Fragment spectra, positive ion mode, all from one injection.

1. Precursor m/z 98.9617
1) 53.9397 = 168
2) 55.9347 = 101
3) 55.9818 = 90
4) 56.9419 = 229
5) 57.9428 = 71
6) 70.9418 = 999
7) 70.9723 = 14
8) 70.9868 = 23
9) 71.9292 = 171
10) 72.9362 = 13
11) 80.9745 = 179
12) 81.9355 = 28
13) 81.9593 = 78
Likely inorganic or metal-containing ion.

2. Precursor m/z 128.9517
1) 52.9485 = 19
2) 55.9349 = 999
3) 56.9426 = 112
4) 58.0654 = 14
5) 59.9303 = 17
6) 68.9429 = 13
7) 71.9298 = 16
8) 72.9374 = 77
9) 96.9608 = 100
Likely inorganic or metal-containing ion.

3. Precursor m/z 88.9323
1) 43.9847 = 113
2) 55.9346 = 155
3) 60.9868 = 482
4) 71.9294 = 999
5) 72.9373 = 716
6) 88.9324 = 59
Likely inorganic or metal-containing ion.

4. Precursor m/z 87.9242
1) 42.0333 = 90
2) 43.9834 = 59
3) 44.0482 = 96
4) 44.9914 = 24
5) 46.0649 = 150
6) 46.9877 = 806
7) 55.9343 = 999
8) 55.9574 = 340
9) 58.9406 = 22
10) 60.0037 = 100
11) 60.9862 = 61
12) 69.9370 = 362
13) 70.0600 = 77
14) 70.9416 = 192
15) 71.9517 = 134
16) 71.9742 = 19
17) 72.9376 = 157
Likely inorganic or metal-containing ion.

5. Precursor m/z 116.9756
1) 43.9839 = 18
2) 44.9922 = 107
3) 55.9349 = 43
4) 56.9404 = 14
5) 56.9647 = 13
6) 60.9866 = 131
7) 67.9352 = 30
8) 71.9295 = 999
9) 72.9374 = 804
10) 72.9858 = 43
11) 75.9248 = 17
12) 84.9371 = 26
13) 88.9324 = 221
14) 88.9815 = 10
Likely inorganic or metal-containing ion.

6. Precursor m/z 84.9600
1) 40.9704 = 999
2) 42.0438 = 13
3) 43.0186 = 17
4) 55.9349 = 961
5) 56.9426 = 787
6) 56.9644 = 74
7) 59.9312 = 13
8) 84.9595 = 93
Likely inorganic or metal-containing ion.

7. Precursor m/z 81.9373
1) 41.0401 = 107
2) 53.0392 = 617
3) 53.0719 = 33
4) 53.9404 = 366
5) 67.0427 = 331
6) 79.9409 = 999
Likely inorganic or metal-containing ion. A better scan would help confirm this.

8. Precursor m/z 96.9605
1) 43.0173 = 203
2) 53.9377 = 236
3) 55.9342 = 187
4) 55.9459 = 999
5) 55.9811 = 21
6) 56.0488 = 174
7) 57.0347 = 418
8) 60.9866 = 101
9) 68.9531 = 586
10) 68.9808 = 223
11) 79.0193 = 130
Likely inorganic or metal-containing ion.

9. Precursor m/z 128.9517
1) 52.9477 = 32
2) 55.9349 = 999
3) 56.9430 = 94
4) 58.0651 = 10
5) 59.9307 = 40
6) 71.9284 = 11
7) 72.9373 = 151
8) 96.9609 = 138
Likely inorganic or metal-containing ion.

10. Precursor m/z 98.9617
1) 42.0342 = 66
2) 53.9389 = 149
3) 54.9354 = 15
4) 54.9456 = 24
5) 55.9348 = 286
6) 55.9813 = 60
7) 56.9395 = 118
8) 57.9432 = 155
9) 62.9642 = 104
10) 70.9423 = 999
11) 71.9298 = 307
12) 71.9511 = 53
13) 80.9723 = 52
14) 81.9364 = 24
Likely inorganic or metal-containing ion.

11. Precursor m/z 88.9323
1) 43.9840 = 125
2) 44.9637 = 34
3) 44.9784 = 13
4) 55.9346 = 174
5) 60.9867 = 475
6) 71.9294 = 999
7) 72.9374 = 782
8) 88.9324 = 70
Likely inorganic or metal-containing ion.

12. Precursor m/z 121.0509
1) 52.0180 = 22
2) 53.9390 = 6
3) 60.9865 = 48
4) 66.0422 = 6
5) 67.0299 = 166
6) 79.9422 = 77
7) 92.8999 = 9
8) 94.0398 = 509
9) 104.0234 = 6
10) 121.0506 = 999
[M+H]+ of C5H4N4; best candidate, uncertain: Purine, c1ncc2nc[nH]c2n1. This spectrum alone may not be enough to confirm it.
Candidates for C5H4N4 [M+H]+, with the chance of each: Purine, c1ncc2nc[nH]c2n1, p=54% | 4-aminopyrimidine-5-carbonitrile, N#Cc1cncnc1N, p=3% | other, p=43%
Peak assignments: m/z 52.0180 C3H2N+ (C2H3N3 lost) | m/z 67.0299 C3H3N2+ (C2H2N2 lost) | m/z 94.0398 C4H4N3+ (HCN lost) | m/z 121.0506 C5H5N4+ precursor

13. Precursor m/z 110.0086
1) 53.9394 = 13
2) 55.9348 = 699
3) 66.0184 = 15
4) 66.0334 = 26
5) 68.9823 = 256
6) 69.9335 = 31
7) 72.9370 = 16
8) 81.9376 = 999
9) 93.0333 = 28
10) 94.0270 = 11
Likely inorganic or metal-containing ion.

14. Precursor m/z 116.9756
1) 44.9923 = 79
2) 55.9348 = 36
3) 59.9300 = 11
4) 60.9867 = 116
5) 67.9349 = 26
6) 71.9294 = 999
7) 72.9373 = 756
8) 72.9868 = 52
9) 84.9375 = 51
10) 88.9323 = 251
Likely inorganic or metal-containing ion.

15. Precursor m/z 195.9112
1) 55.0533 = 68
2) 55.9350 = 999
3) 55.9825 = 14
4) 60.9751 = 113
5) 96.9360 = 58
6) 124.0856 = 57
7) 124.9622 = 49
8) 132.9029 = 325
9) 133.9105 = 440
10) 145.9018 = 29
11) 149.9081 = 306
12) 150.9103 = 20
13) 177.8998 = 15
Likely inorganic or metal-containing ion.

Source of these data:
Organism: Homo sapiens
Mass spectrometer: 6545 Q-TOF LC/MS
Study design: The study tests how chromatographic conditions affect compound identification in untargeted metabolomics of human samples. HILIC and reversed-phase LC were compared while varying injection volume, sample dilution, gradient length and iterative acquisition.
Dose: 15 uL injection
Title: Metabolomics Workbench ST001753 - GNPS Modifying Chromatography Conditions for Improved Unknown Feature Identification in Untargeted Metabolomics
